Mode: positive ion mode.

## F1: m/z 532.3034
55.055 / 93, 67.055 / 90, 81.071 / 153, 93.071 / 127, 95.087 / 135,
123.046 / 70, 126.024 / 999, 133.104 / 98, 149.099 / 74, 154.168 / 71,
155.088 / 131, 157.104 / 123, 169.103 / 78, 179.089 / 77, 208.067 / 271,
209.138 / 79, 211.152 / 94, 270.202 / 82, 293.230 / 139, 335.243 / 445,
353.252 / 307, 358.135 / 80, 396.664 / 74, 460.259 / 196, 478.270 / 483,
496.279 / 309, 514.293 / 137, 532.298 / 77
Mass differences fit H2O to 514.293, 3 H2O to 478.270. Retention 284 s.

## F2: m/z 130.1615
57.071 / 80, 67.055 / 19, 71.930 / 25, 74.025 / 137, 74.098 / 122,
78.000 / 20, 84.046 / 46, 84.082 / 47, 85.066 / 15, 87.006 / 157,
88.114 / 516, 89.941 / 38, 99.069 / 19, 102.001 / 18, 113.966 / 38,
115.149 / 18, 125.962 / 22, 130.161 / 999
Mass differences fit C3H6 to 88.114, C4H8 to 74.098. Retention 259 s.

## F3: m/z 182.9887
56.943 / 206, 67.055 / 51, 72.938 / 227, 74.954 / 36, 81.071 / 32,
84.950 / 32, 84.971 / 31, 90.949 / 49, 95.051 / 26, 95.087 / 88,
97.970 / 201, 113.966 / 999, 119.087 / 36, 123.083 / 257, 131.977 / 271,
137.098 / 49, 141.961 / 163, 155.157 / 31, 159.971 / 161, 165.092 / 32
Likely inorganic or metal-containing ion. Estimated probability 0.80. Retention 233 s.

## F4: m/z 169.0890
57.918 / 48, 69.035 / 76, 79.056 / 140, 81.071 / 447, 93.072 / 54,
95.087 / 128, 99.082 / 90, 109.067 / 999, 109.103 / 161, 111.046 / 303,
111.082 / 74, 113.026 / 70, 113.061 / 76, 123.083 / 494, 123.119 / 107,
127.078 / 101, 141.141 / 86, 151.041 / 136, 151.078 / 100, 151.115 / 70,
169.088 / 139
Mass differences fit H2O to 151.078, C2H2O to 127.078, CH2O2 to 123.083, C2H4O2 to 109.067. Retention 275 s.

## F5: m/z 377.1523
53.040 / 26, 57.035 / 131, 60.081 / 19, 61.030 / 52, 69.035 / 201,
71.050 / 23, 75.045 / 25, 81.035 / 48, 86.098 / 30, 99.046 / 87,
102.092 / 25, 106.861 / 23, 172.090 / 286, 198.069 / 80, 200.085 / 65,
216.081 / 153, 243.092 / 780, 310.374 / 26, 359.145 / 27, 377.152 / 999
Ranked ion formulas (unconfirmed): C19H22FN2O5+ (score 0.43, explains 54%). Retention 228 s.

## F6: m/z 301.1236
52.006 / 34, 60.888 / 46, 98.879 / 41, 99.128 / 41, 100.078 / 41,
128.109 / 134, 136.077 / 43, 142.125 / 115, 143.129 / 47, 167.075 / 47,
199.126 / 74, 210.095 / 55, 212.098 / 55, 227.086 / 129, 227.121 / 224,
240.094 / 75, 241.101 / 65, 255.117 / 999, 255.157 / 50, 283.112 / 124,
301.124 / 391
Mass differences fit H2O to 283.112, CH2O2 to 255.117. Ranked ion formulas (unconfirmed): C13H21N2O4S+ (score 0.13, explains 60%). Retention 244 s.

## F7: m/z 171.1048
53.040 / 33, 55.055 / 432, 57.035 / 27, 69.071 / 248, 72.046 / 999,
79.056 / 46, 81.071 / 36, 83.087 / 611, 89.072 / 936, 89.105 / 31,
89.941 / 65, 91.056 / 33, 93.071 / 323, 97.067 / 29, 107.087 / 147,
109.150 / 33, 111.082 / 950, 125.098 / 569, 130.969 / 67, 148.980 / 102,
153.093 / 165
Mass differences fit H2O to 153.093, CH2O2 to 125.098, C2H4O2 to 111.082. Retention 262 s.

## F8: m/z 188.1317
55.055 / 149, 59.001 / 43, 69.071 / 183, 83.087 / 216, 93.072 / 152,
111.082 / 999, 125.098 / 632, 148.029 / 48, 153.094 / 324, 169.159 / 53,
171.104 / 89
Mass differences fit H2O + NH3 to 153.094. Retention 258 s.

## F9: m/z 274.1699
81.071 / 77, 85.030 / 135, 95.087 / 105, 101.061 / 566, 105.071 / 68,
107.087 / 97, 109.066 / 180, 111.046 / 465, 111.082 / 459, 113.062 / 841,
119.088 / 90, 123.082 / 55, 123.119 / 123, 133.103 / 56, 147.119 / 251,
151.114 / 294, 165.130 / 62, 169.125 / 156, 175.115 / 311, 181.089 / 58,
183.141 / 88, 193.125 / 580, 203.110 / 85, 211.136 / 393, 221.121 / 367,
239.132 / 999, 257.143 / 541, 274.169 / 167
Mass differences fit NH3 to 257.143, H2O + NH3 to 239.132. Retention 279 s.

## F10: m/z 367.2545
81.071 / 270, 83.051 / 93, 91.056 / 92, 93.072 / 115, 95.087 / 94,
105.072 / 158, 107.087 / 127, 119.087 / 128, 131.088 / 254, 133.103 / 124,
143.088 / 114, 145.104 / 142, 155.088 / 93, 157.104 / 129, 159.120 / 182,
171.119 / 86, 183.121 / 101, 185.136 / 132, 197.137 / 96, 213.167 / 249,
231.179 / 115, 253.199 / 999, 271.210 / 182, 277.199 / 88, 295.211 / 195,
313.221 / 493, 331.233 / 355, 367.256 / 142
Mass differences fit 2 H2O to 331.233, 3 H2O to 313.221. Retention 278 s.

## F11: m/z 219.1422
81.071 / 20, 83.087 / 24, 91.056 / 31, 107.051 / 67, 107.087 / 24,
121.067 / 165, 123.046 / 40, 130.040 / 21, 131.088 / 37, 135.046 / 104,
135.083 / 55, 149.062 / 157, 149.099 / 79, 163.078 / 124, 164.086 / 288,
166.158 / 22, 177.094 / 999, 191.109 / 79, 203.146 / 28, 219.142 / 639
Mass differences fit C3H6 to 177.094. Ranked ion formulas (unconfirmed): C11H23O2S+ (score 0.55, explains 55%). The first would be C11H22O2S as [M+H]+. Assuming C11H23O2S+: fragments: 191.109 C9H19O2S+, 177.094 C8H17O2S+, 163.078 C7H15O2S+, 149.062 C6H13O2S+. Retention 281 s.

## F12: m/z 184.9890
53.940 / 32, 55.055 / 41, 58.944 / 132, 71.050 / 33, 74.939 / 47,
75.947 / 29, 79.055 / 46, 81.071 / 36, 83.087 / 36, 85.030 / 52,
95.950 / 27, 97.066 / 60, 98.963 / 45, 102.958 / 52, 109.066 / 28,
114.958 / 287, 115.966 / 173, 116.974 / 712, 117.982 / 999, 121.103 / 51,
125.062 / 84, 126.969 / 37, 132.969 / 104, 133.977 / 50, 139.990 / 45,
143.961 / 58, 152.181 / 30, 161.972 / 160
Likely inorganic or metal-containing ion. Estimated probability 0.80. Retention 241 s.

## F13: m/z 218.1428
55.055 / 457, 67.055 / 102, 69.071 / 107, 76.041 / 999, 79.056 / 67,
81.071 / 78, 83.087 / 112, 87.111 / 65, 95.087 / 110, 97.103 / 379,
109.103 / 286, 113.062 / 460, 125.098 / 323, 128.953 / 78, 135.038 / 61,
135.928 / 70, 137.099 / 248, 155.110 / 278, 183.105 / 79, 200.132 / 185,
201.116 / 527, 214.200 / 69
Mass differences fit NH3 to 201.116, H2O to 200.132. Retention 278 s.

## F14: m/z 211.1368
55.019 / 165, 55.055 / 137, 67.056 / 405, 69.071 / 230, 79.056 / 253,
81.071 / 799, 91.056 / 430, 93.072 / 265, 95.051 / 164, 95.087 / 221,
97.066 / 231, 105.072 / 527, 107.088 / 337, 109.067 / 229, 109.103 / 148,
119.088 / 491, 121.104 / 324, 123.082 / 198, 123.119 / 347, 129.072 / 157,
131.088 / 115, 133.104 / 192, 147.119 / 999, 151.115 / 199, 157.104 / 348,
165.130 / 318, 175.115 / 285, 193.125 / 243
Mass differences fit 2 H2O to 175.115, CH2O2 to 165.130, 3 H2O to 157.104, CH2O2 + H2O to 147.119. Retention 280 s.

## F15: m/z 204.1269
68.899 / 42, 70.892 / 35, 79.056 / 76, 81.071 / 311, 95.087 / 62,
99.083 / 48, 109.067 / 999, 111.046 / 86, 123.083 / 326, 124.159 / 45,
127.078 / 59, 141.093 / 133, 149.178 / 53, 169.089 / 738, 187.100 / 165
Mass differences fit NH3 to 187.100, H2O + NH3 to 169.089. Retention 223 s.

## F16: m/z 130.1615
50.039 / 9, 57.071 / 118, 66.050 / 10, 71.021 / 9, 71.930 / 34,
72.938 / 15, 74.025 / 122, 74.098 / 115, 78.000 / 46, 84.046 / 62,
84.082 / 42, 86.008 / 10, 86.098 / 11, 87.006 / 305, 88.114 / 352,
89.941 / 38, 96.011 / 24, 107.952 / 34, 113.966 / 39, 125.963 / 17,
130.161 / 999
Mass differences fit C3H6 to 88.114, C4H8 to 74.098. Retention 224 s.

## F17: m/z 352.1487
55.041 / 37, 67.025 / 38, 67.055 / 62, 68.909 / 45, 74.007 / 272,
79.056 / 46 [C3H8FO+], 86.098 / 75, 91.056 / 43 [C4H8FO+], 92.018 / 44, 92.091 / 42,
93.072 / 55 [C4H10FO+], 107.087 / 57 [C5H12FO+], 120.013 / 999, 121.103 / 91 [C6H14FO+], 140.020 / 59,
149.099 / 61, 181.071 / 51, 252.109 / 100, 267.765 / 51, 298.116 / 101 [C17H14F2N3+],
334.138 / 186 [C17H18F2N3O2+], 352.147 / 139 [C17H20F2N3O3+ (precursor)]
Ion formula probably C17H20F2N3O3+. This scan alone may not settle the call. Estimated probability 0.71. Retention 229 s.

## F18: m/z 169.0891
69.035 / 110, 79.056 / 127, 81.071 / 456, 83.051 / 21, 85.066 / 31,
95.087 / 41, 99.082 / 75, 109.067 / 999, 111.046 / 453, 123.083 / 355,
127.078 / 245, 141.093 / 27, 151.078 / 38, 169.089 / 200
Mass differences fit C2H2O to 127.078, CH2O2 to 123.083, C2H4O2 to 109.067. Retention 248 s.

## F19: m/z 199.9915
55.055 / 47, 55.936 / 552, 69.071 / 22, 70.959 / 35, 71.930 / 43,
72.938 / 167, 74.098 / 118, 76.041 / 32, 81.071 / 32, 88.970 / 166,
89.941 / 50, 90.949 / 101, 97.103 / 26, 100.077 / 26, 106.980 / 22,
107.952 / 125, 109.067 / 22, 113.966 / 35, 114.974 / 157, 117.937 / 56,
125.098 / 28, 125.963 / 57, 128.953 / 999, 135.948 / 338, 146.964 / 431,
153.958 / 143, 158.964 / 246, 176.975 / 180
Likely inorganic or metal-containing ion. Estimated probability 0.80. Retention 241 s.

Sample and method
Sample origin: Mus musculus
Acquired on: Q Exactive
Data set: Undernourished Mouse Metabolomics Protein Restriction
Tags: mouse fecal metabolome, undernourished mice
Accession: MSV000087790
